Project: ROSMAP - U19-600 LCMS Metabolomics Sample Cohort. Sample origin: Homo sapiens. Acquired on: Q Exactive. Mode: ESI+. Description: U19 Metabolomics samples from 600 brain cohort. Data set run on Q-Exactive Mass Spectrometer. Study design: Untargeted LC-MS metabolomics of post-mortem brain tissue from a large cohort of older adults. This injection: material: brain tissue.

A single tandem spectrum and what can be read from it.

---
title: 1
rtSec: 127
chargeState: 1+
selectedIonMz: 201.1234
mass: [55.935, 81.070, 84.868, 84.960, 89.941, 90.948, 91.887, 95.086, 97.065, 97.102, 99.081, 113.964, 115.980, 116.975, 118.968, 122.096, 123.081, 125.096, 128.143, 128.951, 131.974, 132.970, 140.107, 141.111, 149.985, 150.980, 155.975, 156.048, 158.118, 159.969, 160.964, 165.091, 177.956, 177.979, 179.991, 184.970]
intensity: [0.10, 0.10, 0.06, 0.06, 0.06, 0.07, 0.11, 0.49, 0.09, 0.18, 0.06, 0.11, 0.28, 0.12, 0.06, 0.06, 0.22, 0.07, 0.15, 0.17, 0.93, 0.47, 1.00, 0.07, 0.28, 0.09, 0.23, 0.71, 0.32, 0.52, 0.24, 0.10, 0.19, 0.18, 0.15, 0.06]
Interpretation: Mass differences fit HNCO to 158.118. Composition C9H17N2O3+; not identified further. This scan alone may not settle the call. Much of the strong signal is not assigned to this ion.
